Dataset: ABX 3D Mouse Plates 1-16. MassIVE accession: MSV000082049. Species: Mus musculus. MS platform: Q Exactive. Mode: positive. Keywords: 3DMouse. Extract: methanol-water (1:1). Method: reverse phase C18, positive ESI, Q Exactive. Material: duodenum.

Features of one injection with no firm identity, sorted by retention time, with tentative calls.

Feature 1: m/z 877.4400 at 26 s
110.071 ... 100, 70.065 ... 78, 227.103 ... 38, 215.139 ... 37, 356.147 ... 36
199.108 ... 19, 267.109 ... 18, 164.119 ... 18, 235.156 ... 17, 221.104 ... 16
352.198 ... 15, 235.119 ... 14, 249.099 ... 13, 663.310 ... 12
Small ions: 164.119 C9H14N3+, 110.071 C5H8N3+, 70.065 C4H8N+. Possible markers: 110.071 (histidine immonium), 70.065 (proline immonium). Formula: undetermined. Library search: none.

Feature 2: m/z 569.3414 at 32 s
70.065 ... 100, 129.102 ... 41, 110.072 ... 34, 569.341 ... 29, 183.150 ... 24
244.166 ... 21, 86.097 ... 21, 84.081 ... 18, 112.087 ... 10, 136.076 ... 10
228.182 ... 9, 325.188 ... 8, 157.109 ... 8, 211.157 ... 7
Ion C25H45N8O7+, likely [M+H]+ of C25H44N8O7; structure open.
Annotated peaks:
70.065 C4H8N+
84.081 C5H10N+
86.097 C5H12N+
110.072 C5H8N3+
112.087 C5H10N3+
136.076 C8H10NO+
157.109 C6H13N4O+
183.150 C10H19N2O+
228.182 C10H22N5O+
244.166 C11H22N3O3+
325.188 C15H25N4O4+
569.341 C25H45N8O7+ precursor

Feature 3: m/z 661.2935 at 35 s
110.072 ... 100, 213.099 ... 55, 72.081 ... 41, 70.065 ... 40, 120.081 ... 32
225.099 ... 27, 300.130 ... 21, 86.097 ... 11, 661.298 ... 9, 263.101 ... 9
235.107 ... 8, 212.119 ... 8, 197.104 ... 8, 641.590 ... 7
Small ions: 120.081 C8H10N+, 110.072 C5H8N3+, 86.097 C5H12N+, 72.081 C4H10N+, 70.065 C4H8N+. Possible markers: 120.081 (phenylalanine immonium), 110.072 (histidine immonium), 70.065 (proline immonium). Candidate ion formulas, none certain: C28H45N4O14+ (score 0.10, explains 90%). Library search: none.

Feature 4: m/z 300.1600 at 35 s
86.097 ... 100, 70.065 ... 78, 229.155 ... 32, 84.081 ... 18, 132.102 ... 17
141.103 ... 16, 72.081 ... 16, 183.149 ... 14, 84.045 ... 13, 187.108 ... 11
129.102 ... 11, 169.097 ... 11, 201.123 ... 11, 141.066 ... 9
Small ions: 141.103 C7H13N2O+, 132.102 C6H14NO2+, 86.097 C5H12N+, 84.081 C5H10N+, 84.045 C4H6NO+, 72.081 C4H10N+, 70.065 C4H8N+. Possible markers: 86.097 (leucine or isoleucine immonium), 84.081 (lysine or pipecolate immonium), 70.065 (proline immonium). Formula: undetermined. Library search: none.

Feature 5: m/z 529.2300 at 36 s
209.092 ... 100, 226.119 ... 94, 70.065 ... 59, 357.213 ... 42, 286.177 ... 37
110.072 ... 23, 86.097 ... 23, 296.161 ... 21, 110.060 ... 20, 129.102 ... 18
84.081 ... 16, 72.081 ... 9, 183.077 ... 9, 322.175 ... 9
Small ions: 110.072 C5H8N3+, 110.060 C6H8NO+, 86.097 C5H12N+, 84.081 C5H10N+, 72.081 C4H10N+, 70.065 C4H8N+. Possible markers: 110.072 (histidine immonium), 86.097 (leucine or isoleucine immonium), 84.081 (lysine or pipecolate immonium). Candidate ion formulas, none certain: C26H33N4O8+ (score 0.10, explains 100%). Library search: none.

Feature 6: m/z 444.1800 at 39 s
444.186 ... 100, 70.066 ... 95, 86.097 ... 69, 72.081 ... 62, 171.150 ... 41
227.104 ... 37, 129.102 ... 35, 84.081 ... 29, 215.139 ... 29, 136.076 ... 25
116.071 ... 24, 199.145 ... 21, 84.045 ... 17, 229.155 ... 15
Candidate ion formulas, none certain: C19H30N3O7S+ (score 0.50, explains 97%). Top candidate: [M+H]+ of C19H29N3O7S. If C19H30N3O7S+: main product ions: 229.155 C11H21N2O3+, 227.104 C10H15N2O4+, 215.139 C10H19N2O3+, 199.145 C10H19N2O2+, 171.150 C9H19N2O+, 136.076 C8H10NO+, 116.071 C5H10NO2+, 86.097 C5H12N+, 84.081 C5H10N+, 84.045 C4H6NO+, 72.081 C4H10N+, 70.066 C4H8N+. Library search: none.

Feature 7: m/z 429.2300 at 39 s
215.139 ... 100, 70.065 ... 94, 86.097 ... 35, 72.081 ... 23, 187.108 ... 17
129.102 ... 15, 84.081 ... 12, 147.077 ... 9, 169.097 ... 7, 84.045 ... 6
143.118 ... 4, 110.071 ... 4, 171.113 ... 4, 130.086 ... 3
Small ions: 169.097 C8H13N2O2+, 147.077 C5H11N2O3+, 86.097 C5H12N+, 84.081 C5H10N+, 84.045 C4H6NO+, 72.081 C4H10N+, 70.065 C4H8N+. Possible markers: 86.097 (leucine or isoleucine immonium), 70.065 (proline immonium). Formula: undetermined. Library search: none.

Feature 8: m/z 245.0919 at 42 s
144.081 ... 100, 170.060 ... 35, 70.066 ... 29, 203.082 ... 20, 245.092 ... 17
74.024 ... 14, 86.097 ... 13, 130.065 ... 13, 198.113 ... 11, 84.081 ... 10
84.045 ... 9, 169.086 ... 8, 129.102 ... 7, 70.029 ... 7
Best ion formula, uncertain: C13H13N2O3+. Another ion of the same compound would help confirm this.
Annotated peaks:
70.029 C3H4NO+
70.066 C4H8N+
74.024 C2H4NO2+
84.045 C4H6NO+
130.065 C9H8N+
144.081 C10H10N+
170.060 C11H8NO+
203.082 C11H11N2O2+
245.092 C13H13N2O3+ precursor

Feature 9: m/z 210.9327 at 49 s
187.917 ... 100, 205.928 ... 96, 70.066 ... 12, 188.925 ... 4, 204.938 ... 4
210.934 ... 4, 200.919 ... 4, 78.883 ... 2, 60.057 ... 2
Reads as inorganic or metal-containing ion.

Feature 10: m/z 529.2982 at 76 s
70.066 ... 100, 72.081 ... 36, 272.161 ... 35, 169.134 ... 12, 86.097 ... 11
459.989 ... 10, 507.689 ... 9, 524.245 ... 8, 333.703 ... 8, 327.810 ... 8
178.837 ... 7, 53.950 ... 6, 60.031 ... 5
Best ion formula, uncertain: C23H41N6O8+. Another ion of the same compound would help confirm this.
Annotated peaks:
70.066 C4H8N+
72.081 C4H10N+
86.097 C5H12N+
169.134 C9H17N2O+
272.161 C12H22N3O4+

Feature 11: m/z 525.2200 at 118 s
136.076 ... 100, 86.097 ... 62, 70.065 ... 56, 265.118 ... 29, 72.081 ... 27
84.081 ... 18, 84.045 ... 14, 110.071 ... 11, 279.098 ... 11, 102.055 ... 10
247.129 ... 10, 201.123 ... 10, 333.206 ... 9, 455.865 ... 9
Ion C23H33N4O10+, likely [M+H]+ of C23H32N4O10; structure open. Likely class: Polypeptides.
Structure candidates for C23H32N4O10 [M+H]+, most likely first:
CC(C)C(NC(=O)C(CC(=O)O)NC(=O)C(N)Cc1ccc(O)cc1)C(=O)NC(CCC(=O)O)C(=O)O (in silico): 0.17
none of these: 0.83
Annotated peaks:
70.065 C4H8N+
72.081 C4H10N+
84.045 C4H6NO+
84.081 C5H10N+
86.097 C5H12N+
102.055 C4H8NO2+
110.071 C5H8N3+
136.076 C8H10NO+
201.123 C9H17N2O3+
247.129 C10H19N2O5+
265.118 C13H17N2O4+
279.098 C13H15N2O5+
333.206 C20H29O4+

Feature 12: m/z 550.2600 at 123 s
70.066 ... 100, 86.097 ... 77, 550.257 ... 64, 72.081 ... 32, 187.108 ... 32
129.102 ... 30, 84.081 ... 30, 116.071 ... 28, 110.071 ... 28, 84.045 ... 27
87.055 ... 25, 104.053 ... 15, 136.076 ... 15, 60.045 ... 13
Small ions: 116.071 C5H10NO2+, 110.071 C5H8N3+, 87.055 C3H7N2O+, 86.097 C5H12N+, 84.081 C5H10N+, 84.045 C4H6NO+, 72.081 C4H10N+, 70.066 C4H8N+, 60.045 C2H6NO+. Possible markers: 110.071 (histidine immonium), 86.097 (leucine or isoleucine immonium), 84.081 (lysine or pipecolate immonium). Candidate ion formulas, none certain: C23H40N3O12+ (score 0.11, explains 96%). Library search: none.

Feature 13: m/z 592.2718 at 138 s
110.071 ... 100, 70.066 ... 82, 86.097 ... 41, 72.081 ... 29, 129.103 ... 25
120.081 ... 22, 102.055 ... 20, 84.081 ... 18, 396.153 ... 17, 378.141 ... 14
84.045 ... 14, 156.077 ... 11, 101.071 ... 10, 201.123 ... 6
Small ions: 156.077 C6H10N3O2+, 120.081 C8H10N+, 110.071 C5H8N3+, 102.055 C4H8NO2+, 101.071 C4H9N2O+, 86.097 C5H12N+, 84.081 C5H10N+, 84.045 C4H6NO+, 72.081 C4H10N+, 70.066 C4H8N+. Possible markers: 120.081 (phenylalanine immonium), 110.071 (histidine immonium), 86.097 (leucine or isoleucine immonium). Candidate ion formulas, none certain: C25H42N3O13+ (score 0.14, explains 97%). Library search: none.

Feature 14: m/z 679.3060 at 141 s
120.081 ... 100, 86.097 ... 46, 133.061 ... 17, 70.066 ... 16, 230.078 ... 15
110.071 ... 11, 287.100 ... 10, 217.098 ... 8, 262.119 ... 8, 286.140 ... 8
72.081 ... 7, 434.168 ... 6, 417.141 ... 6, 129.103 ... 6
Small ions: 120.081 C8H10N+, 110.071 C5H8N3+, 86.097 C5H12N+, 72.081 C4H10N+, 70.066 C4H8N+. Possible markers: 120.081 (phenylalanine immonium), 86.097 (leucine or isoleucine immonium), 70.066 (proline immonium). Formula: undetermined. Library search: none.

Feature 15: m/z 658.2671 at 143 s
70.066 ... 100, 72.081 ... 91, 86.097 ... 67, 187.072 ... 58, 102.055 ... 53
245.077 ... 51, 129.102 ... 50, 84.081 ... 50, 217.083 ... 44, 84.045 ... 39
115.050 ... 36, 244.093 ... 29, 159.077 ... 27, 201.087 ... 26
Small ions: 159.077 C6H11N2O3+, 115.050 C4H7N2O2+, 102.055 C4H8NO2+, 86.097 C5H12N+, 84.081 C5H10N+, 84.045 C4H6NO+, 72.081 C4H10N+, 70.066 C4H8N+. Possible markers: 86.097 (leucine or isoleucine immonium), 84.081 (lysine or pipecolate immonium), 84.045 (glutamate or glutamine fragment). Candidate ion formulas, none certain: C25H44N3O17+ (score 0.21, explains 100%). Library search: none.

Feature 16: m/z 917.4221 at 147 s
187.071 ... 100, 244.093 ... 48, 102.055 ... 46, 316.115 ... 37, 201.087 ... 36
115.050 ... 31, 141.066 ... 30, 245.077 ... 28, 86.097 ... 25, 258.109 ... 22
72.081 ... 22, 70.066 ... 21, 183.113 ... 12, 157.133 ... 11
Ion C37H61N10O17+, likely [M+H]+ of C37H60N10O17; structure open.
Annotated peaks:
70.066 C4H8N+
72.081 C4H10N+
86.097 C5H12N+
102.055 C4H8NO2+
115.050 C4H7N2O2+
141.066 C6H9N2O2+
157.133 C8H17N2O+
183.113 C9H15N2O2+
187.071 C7H11N2O4+
201.087 C8H13N2O4+
244.093 C9H14N3O5+

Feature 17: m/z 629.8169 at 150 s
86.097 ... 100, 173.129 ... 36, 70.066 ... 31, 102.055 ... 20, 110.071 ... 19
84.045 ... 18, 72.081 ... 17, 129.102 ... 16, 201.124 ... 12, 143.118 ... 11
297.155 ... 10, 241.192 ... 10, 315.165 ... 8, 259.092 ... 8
Small ions: 173.129 C8H17N2O2+, 143.118 C7H15N2O+, 110.071 C5H8N3+, 102.055 C4H8NO2+, 86.097 C5H12N+, 84.045 C4H6NO+, 72.081 C4H10N+, 70.066 C4H8N+. Possible markers: 110.071 (histidine immonium), 86.097 (leucine or isoleucine immonium), 84.045 (glutamate or glutamine fragment). Formula: undetermined. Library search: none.

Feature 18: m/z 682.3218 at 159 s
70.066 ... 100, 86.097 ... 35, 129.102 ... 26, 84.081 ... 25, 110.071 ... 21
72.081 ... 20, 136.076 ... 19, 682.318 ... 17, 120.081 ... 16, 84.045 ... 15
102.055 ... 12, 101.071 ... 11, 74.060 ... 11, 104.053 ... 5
Small ions: 136.076 C8H10NO+, 120.081 C8H10N+, 110.071 C5H8N3+, 102.055 C4H8NO2+, 101.071 C4H9N2O+, 86.097 C5H12N+, 84.081 C5H10N+, 84.045 C4H6NO+, 74.060 C3H8NO+, 72.081 C4H10N+, 70.066 C4H8N+. Possible markers: 136.076 (tyrosine immonium), 120.081 (phenylalanine immonium), 110.071 (histidine immonium). Formula: undetermined. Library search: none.

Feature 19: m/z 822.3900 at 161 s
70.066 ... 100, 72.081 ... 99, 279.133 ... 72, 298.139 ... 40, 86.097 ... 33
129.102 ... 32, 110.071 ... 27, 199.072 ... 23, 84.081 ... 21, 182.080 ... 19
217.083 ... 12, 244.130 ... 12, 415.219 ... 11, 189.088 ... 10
Small ions: 110.071 C5H8N3+, 86.097 C5H12N+, 84.081 C5H10N+, 72.081 C4H10N+, 70.066 C4H8N+. Possible markers: 110.071 (histidine immonium), 86.097 (leucine or isoleucine immonium), 84.081 (lysine or pipecolate immonium). Formula: undetermined. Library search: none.

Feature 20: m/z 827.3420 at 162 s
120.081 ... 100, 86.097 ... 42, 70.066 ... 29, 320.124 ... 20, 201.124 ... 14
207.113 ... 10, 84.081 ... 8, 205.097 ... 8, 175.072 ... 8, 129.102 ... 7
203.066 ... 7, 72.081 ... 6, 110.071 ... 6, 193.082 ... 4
Small ions: 120.081 C8H10N+, 110.071 C5H8N3+, 86.097 C5H12N+, 84.081 C5H10N+, 72.081 C4H10N+, 70.066 C4H8N+. Possible markers: 120.081 (phenylalanine immonium), 86.097 (leucine or isoleucine immonium), 70.066 (proline immonium). Formula: undetermined. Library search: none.

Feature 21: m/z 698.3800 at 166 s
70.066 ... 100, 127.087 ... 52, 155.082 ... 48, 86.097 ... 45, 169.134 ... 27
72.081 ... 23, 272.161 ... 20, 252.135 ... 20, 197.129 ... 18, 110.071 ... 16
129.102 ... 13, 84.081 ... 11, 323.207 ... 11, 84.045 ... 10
Small ions: 169.134 C9H17N2O+, 155.082 C7H11N2O2+, 127.087 C6H11N2O+, 110.071 C5H8N3+, 86.097 C5H12N+, 84.081 C5H10N+, 84.045 C4H6NO+, 72.081 C4H10N+, 70.066 C4H8N+. Possible markers: 110.071 (histidine immonium), 86.097 (leucine or isoleucine immonium), 70.066 (proline immonium). Formula: undetermined. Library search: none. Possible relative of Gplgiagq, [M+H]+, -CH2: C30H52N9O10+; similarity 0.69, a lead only.

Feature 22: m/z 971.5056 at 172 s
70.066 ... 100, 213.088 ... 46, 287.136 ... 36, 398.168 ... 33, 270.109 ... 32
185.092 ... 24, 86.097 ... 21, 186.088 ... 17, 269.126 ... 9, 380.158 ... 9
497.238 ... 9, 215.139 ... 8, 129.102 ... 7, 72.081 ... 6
Best ion formula, uncertain: C42H71N10O16+. Another ion of the same compound would help confirm this.
Annotated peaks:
70.066 C4H8N+
72.081 C4H10N+
86.097 C5H12N+
185.092 C8H13N2O3+
186.088 C7H12N3O3+
213.088 C9H13N2O4+
215.139 C10H19N2O3+
270.109 C11H16N3O5+

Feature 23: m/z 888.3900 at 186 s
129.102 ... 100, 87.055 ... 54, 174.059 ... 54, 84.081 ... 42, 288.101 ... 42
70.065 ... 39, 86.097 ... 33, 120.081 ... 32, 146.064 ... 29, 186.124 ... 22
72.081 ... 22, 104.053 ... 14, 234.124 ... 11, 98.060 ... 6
Ion C40H58N9O12S+, likely [M+H]+ of C40H57N9O12S; structure open. Likely class: Carboxylic acids and derivatives.
Annotated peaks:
70.065 C4H8N+
72.081 C4H10N+
84.081 C5H10N+
86.097 C5H12N+
87.055 C3H7N2O+
98.060 C5H8NO+
104.053 C4H10NS+
120.081 C8H10N+
146.064 C6H12NOS+
174.059 C7H12NO2S+
186.124 C8H16N3O2+

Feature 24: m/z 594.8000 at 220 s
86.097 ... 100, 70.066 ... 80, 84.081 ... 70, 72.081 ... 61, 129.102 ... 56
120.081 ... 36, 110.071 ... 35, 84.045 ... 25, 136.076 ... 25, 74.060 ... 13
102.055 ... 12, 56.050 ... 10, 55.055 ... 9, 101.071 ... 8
Small ions: 136.076 C8H10NO+, 120.081 C8H10N+, 110.071 C5H8N3+, 102.055 C4H8NO2+, 101.071 C4H9N2O+, 86.097 C5H12N+, 84.081 C5H10N+, 84.045 C4H6NO+, 74.060 C3H8NO+, 72.081 C4H10N+, 70.066 C4H8N+, 56.050 C3H6N+, 55.055 C4H7+. Possible markers: 136.076 (tyrosine immonium), 120.081 (phenylalanine immonium), 110.071 (histidine immonium). Formula: undetermined. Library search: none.

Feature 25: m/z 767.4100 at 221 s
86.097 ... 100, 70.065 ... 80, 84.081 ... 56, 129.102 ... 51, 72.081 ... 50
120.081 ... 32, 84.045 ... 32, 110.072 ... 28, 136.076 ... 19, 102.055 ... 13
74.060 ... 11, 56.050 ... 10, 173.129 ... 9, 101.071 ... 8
Best ion formula, uncertain: C36H56N8NaO9+. Another ion of the same compound would help confirm this.
Annotated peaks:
56.050 C3H6N+
70.065 C4H8N+
72.081 C4H10N+
74.060 C3H8NO+
84.045 C4H6NO+
84.081 C5H10N+
86.097 C5H12N+
101.071 C4H9N2O+
102.055 C4H8NO2+
110.072 C5H8N3+
120.081 C8H10N+
136.076 C8H10NO+
173.129 C8H17N2O2+

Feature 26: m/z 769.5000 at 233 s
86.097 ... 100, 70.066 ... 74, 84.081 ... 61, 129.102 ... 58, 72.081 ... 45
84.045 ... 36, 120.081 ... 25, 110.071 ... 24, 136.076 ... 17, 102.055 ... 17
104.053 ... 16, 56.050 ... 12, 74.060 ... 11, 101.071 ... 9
Small ions: 136.076 C8H10NO+, 120.081 C8H10N+, 110.071 C5H8N3+, 102.055 C4H8NO2+, 101.071 C4H9N2O+, 86.097 C5H12N+, 84.081 C5H10N+, 84.045 C4H6NO+, 74.060 C3H8NO+, 72.081 C4H10N+, 70.066 C4H8N+, 56.050 C3H6N+. Possible markers: 136.076 (tyrosine immonium), 120.081 (phenylalanine immonium), 110.071 (histidine immonium). Formula: undetermined. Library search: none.

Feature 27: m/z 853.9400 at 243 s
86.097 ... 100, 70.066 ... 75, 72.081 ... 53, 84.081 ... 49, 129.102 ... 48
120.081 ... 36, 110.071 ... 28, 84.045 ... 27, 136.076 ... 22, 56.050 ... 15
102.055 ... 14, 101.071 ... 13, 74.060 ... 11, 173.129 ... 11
Small ions: 173.129 C8H17N2O2+, 136.076 C8H10NO+, 120.081 C8H10N+, 110.071 C5H8N3+, 102.055 C4H8NO2+, 101.071 C4H9N2O+, 86.097 C5H12N+, 84.081 C5H10N+, 84.045 C4H6NO+, 74.060 C3H8NO+, 72.081 C4H10N+, 70.066 C4H8N+, 56.050 C3H6N+. Possible markers: 136.076 (tyrosine immonium), 120.081 (phenylalanine immonium), 110.071 (histidine immonium). Formula: undetermined. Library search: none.

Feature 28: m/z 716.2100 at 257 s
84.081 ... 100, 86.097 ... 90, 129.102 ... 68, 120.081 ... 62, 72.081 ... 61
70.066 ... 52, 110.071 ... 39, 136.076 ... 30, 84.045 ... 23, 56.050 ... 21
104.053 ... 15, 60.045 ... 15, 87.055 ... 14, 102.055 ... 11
Small ions: 136.076 C8H10NO+, 120.081 C8H10N+, 110.071 C5H8N3+, 102.055 C4H8NO2+, 87.055 C3H7N2O+, 86.097 C5H12N+, 84.081 C5H10N+, 84.045 C4H6NO+, 72.081 C4H10N+, 70.066 C4H8N+, 60.045 C2H6NO+, 56.050 C3H6N+. Possible markers: 136.076 (tyrosine immonium), 120.081 (phenylalanine immonium), 110.071 (histidine immonium). Formula: undetermined. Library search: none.

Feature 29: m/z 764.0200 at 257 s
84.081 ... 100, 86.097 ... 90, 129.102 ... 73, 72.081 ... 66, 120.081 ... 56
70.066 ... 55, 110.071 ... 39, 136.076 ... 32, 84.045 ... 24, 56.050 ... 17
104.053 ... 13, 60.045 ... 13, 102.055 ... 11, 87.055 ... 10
Small ions: 136.076 C8H10NO+, 120.081 C8H10N+, 110.071 C5H8N3+, 102.055 C4H8NO2+, 87.055 C3H7N2O+, 86.097 C5H12N+, 84.081 C5H10N+, 84.045 C4H6NO+, 72.081 C4H10N+, 70.066 C4H8N+, 60.045 C2H6NO+, 56.050 C3H6N+. Possible markers: 136.076 (tyrosine immonium), 120.081 (phenylalanine immonium), 110.071 (histidine immonium). Formula: undetermined. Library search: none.
